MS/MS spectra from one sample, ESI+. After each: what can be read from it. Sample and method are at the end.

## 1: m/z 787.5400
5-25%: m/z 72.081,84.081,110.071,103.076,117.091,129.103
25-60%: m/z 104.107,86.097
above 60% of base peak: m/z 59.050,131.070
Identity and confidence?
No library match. No confident formula. Small ions: 104.107 C5H14NO+, 86.097 C5H12N+, 59.050 C3H7O+. Possible markers: 104.107 (choline). Retention 369 s.

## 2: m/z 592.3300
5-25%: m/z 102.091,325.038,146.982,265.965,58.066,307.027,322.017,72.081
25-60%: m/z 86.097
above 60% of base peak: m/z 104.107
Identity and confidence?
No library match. No confident formula. Small ions: 104.107 C5H14NO+, 86.097 C5H12N+, 58.066 C3H8N+. Possible markers: 104.107 (choline), 86.097 (leucine or isoleucine immonium). Retention 369 s.

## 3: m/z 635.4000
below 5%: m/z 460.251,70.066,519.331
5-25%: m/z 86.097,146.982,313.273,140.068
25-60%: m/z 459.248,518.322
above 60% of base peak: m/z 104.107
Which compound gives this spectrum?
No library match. No confident formula. Small ions: 104.107 C5H14NO+, 86.097 C5H12N+. Possible markers: 104.107 (choline), 86.097 (leucine or isoleucine immonium). Retention 373 s.

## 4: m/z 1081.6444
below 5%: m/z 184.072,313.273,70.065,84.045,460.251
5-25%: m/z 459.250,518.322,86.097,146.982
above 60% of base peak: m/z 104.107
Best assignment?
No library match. No confident formula. Small ions: 104.107 C5H14NO+, 86.097 C5H12N+. Possible markers: 104.107 (choline). Retention 373 s.

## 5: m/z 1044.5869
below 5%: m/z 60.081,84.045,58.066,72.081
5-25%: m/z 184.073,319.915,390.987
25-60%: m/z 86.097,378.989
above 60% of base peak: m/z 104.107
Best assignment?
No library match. No confident formula. Small ions: 104.107 C5H14NO+, 86.097 C5H12N+. Possible markers: 104.107 (choline). Retention 373 s.

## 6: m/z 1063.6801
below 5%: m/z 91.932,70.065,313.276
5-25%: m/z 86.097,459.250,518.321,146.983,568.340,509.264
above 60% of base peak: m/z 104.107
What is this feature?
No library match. No confident formula. Small ions: 104.107 C5H14NO+, 86.097 C5H12N+. Possible markers: 104.107 (choline), 86.097 (leucine or isoleucine immonium). Retention 374 s.

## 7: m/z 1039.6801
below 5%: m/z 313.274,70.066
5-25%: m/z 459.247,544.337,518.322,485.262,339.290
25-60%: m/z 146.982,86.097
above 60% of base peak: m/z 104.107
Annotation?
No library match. No confident formula. Small ions: 104.107 C5H14NO+, 86.097 C5H12N+. Possible markers: 104.107 (choline), 86.097 (leucine or isoleucine immonium). Retention 374 s.

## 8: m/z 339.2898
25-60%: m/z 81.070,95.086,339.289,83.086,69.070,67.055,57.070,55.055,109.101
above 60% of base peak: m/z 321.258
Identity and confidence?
Composition C21H39O3+; not identified further. (p = 1.00). Retention 374 s.

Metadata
Source: Mus musculus
MS platform: Q Exactive
Preparation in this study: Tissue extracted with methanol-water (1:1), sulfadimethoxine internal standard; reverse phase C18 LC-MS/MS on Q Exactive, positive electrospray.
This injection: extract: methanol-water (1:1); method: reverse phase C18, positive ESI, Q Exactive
Data set: ABX 3D Mouse Plates 1-16
Keywords: 3DMouse
